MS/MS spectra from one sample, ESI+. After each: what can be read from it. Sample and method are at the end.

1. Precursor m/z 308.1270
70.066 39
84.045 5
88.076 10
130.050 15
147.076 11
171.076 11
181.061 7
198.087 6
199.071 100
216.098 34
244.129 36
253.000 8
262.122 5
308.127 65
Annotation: Candidate ion formulas, none certain: C11H22N3O5S+ (score 0.89, explains 82%). The first would be C11H21N3O5S as [M+H]+. Under C11H22N3O5S+: fragment formulas: 262.122 C10H20N3O3S+, 244.129 C10H18N3O4+, 216.098 C8H14N3O4+, 199.071 C8H11N2O4+, 198.087 C8H12N3O3+, 181.061 C8H9N2O3+, 171.076 C7H11N2O3+, 147.076 C5H11N2O3+, 130.050 C5H8NO3+, 88.076 C4H10NO+, 84.045 C4H6NO+, 70.066 C4H8N+. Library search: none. Observed at 189 s.

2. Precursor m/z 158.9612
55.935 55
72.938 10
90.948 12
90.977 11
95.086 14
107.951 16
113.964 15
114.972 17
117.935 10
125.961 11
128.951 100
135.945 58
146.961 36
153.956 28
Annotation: Reads as inorganic or metal-containing ion. Observed at 188 s.

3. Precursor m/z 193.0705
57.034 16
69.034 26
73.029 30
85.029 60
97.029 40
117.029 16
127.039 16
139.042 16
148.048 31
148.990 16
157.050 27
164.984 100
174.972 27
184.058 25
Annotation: Composition C7H13O6+; not identified further. Observed at 196 s.

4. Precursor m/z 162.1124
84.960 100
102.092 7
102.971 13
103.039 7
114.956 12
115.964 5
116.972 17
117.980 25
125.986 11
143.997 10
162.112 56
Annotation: Composition C7H16NO3+; not identified further. Much of the strong signal is not assigned to this ion. Observed at 190 s.

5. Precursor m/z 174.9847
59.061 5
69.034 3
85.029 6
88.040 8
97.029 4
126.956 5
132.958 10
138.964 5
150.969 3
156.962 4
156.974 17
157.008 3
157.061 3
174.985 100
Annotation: Losses from the precursor: H2O to 156.974, 2 H2O to 138.964. No formula scored well. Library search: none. Observed at 193 s.

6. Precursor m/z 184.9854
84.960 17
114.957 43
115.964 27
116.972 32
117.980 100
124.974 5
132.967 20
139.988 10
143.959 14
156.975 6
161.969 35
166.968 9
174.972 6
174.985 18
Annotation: Reads as inorganic or metal-containing ion. Observed at 191 s.

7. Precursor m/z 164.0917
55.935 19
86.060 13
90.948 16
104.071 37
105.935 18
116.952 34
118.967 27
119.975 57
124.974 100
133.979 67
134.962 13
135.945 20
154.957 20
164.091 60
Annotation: Composition C6H14NO4+; not identified further. This scan alone may not settle the call. Much of the strong signal is not assigned to this ion. Observed at 190 s.

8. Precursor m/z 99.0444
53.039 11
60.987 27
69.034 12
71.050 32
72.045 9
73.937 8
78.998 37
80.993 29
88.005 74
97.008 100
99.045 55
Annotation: Composition C5H7O2+; not identified further. This scan alone may not settle the call. Observed at 193 s.

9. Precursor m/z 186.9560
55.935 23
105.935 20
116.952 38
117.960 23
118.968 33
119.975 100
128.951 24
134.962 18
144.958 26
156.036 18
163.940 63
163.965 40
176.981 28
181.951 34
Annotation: Reads as inorganic or metal-containing ion. Observed at 197 s.

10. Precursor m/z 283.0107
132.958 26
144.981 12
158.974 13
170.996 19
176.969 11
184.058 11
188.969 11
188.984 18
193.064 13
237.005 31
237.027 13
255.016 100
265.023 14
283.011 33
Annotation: Losses from the precursor: CO to 255.016, CH2O2 to 237.005. Candidate ion formulas, none certain: C6H14NaO7P2+ (score 0.11, explains 60%). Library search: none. Observed at 197 s.

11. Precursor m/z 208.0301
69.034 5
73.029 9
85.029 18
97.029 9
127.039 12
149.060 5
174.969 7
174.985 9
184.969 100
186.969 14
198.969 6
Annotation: By mass alone: 69.034 C4H5O+. No formula scored well. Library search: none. Observed at 197 s.

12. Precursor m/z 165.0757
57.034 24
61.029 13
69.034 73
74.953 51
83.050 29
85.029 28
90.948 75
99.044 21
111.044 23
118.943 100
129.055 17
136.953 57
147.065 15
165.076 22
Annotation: C6H13O5+; most likely C6H12O5 as [M+H]+. No structure assigned. Much of the strong signal is not assigned to this ion. Observed at 193 s.

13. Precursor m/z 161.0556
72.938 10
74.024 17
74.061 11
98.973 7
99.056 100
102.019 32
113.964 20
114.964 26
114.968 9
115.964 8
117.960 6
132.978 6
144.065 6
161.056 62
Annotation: Ion formula probably C5H9N2O4+. Observed at 193 s.
Peak formulas, by exact mass: 74.024 C2H4NO2+ (loss of C3H5NO2); 74.061 C3H8NO+ (loss of C2HNO3); 99.056 C4H7N2O+ (loss of CH2O3); 102.019 C3H4NO3+ (loss of C2H5NO); 161.056 precursor

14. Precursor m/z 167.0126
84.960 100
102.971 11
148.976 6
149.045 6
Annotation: Reads as inorganic or metal-containing ion. Observed at 191 s.

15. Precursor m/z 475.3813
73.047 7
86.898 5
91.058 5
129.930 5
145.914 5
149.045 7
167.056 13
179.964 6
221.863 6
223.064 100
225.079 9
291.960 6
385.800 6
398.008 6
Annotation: Reads as siloxane background ion. Observed at 192 s.

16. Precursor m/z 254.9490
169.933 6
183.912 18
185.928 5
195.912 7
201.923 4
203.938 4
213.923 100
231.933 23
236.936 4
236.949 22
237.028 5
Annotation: Reads as inorganic or metal-containing ion. Observed at 190 s.

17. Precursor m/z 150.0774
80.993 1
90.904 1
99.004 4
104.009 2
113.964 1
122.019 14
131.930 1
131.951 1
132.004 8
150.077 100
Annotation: Ion formula probably C6H8N5+. Observed at 195 s.

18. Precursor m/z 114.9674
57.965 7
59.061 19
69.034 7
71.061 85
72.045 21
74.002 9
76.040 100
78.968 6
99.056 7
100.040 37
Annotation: No formula scored well. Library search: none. Observed at 195 s.

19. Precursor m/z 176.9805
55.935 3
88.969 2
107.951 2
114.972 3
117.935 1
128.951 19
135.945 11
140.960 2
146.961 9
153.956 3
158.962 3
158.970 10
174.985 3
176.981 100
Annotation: Reads as inorganic or metal-containing ion. Observed at 193 s.

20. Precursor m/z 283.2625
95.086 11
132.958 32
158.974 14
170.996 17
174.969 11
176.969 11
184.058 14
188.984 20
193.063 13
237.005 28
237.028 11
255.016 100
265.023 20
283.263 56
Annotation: Composition C18H35O2+; not identified further. This scan alone may not settle the call. Much of the strong signal is not assigned to this ion. Observed at 197 s.

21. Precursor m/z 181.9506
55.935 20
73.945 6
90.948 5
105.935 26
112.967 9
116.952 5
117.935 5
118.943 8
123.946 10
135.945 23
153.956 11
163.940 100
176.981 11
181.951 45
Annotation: Reads as inorganic or metal-containing ion. Observed at 194 s.

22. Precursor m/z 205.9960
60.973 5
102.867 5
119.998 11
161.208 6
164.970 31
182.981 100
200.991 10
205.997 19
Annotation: Reads as inorganic or metal-containing ion. Observed at 189 s.

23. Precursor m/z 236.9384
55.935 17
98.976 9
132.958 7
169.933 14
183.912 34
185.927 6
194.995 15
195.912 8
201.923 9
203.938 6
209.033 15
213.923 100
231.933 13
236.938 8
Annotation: Reads as inorganic or metal-containing ion. Observed at 195 s.

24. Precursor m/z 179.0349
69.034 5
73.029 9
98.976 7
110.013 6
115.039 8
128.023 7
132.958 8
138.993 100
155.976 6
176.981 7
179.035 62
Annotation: By mass alone: 115.039 C5H7O3+, 73.029 C3H5O2+, 69.034 C4H5O+. No formula scored well. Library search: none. Observed at 194 s.

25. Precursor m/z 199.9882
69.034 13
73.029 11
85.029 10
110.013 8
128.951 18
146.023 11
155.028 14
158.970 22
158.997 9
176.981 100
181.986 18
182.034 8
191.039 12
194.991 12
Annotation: Reads as inorganic or metal-containing ion. This scan alone may not settle the call. Observed at 195 s.

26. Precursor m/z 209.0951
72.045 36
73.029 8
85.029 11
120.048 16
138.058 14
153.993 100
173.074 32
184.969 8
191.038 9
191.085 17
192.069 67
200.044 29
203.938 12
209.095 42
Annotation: Losses from the precursor: NH3 to 192.069, H2O to 191.085, 2 H2O to 173.074. By mass alone: 73.029 C3H5O2+, 72.045 C3H6NO+. No formula scored well. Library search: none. Observed at 192 s.

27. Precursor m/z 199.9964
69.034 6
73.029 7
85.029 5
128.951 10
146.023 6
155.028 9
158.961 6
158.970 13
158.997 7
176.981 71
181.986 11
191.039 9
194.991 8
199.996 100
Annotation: Reads as inorganic or metal-containing ion. Observed at 194 s.

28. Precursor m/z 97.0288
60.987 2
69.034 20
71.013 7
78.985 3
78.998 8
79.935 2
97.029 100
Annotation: C5H5O2+; most likely C5H4O2 as [M+H]+. No structure assigned. This scan alone may not settle the call. Observed at 193 s.
Structure candidates for C5H4O2 [M+H]+, most likely first: 38% 4-Pyrone, O=c1ccocc1; 7% Furfural, O=Cc1ccco1; 3% pent-4-yne-2,3-dione, C#CC(=O)C(C)=O; 3% 2-Pyrone, O=c1cccco1; 49% not listed
Peak formulas, by exact mass: 69.034 C4H5O+ (loss of CO); 71.013 C3H3O2+ (loss of C2H2); 97.029 precursor

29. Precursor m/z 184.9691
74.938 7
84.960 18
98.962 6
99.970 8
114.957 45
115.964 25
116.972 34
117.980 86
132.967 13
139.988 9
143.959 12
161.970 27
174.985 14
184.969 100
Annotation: Reads as inorganic or metal-containing ion. Observed at 196 s.

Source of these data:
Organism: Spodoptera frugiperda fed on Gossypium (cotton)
Acquired on: Q Exactive
Preparation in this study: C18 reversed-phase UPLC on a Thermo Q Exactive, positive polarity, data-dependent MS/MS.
Material: larval faeces
Method: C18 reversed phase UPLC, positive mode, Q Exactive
Study: Massive Cotton pos gutcontent faeces
Repository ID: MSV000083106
